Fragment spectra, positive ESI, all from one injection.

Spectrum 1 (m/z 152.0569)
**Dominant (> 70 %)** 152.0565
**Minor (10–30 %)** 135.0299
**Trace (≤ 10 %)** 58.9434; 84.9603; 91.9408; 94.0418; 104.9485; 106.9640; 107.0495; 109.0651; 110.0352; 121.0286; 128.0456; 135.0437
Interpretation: Composition C5H6N5O+; not identified further. RT 1.8 min. Collision energy 40.

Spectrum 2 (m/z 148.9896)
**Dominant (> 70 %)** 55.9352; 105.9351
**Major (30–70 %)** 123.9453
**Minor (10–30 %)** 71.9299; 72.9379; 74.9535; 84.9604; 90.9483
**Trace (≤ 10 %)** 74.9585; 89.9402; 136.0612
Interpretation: Reads as inorganic or metal-containing ion. The spectrum may be mixed. RT 1.8 min. Collision energy 40.

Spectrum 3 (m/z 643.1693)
**Dominant (> 70 %)** 643.1713 [C22H36NaO20+ precursor]
**Major (30–70 %)** 477.1230 [C17H26NaO14+]
**Minor (10–30 %)** 154.0607; 189.0374 [C5H10NaO6+]; 280.2168; 287.0764 [C12H15O8+]; 300.9694 [C6H5O14+]; 321.0807 [C10H18NaO10+]; 448.0011
Interpretation: Ion formula probably C22H36NaO20+. RT 1.8 min. Collision energy 40.
Chance of each structure for C22H36O20 [M+Na]+: COC1C(C(=O)O)OC(OC(C(=O)O)C(O)C(CO)OC2OCC(OC3OCC(O)C(O)C3O)C(O)C2O)C(O)C1O: 12% | COC1C(C(=O)O)OC(OC2C(OC(CO)C(O)C(O)C(=O)O)OCC(OC3OCC(O)C(O)C3O)C2O)C(O)C1O: 4% | COC1C(C(=O)O)OC(OC2C(OC3COC(OC(CO)C(O)C(O)C(=O)O)C(O)C3O)OCC(O)C2O)C(O)C1O: 4% | other: 80%

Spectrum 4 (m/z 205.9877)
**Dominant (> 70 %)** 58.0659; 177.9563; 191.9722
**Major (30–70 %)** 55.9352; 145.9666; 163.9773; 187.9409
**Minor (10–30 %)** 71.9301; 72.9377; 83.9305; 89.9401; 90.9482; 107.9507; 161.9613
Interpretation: Reads as inorganic or metal-containing ion. The spectrum may be mixed. RT 1.8 min. Collision energy 40.

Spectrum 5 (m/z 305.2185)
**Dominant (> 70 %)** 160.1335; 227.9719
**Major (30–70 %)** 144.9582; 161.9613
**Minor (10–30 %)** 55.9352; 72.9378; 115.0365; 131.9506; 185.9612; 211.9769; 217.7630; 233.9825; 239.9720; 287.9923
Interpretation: Fragments with one fitting formula: 160.1335 C8H18NO2+. The spectrum may be mixed. RT 1.8 min. Collision energy 40.

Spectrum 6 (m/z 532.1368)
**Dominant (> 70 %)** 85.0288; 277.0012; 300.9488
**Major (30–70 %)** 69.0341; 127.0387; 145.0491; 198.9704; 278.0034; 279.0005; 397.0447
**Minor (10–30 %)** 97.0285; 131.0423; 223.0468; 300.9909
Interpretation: Fragments with one fitting formula: 97.0285 C5H5O2+, 85.0288 C4H5O2+, 69.0341 C4H5O+. RT 1.8 min. Collision energy 40.

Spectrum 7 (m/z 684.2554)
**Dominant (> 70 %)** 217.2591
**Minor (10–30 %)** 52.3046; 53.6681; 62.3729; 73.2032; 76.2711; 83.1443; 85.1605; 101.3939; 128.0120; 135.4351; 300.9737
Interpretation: Ion formula probably C24H46NO21+. This scan alone may not settle the call. Much of the strong signal is not assigned to this ion. RT 1.8 min. Collision energy 40.

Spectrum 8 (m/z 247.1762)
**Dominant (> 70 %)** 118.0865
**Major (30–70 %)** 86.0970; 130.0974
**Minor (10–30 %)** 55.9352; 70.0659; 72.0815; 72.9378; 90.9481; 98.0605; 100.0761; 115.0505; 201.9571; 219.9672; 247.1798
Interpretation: Fragments with one fitting formula: 130.0974 C5H12N3O+, 118.0865 C5H12NO2+, 115.0505 C4H7N2O2+, 100.0761 C5H10NO+, 98.0605 C5H8NO+, 86.0970 C5H12N+, 72.0815 C4H10N+, 70.0659 C4H8N+. Tentative formulas, best first: C10H23N4O3+, score 0.21. The spectrum may be mixed. RT 1.8 min. Collision energy 40.

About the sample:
Sample origin: Triticum aestivum
Mass spectrometer: Thermo Q Exactive HF-X Orbitrap
This injection: extract: 80% methanol; strain: Zhoumai 22; material: grain; method: positive polarity, C18; chromatography: Reversed phase; Thermo Hypersil GOLD C18 (100 x 2.1mm, 1.9um); sample source: wheat grains
Data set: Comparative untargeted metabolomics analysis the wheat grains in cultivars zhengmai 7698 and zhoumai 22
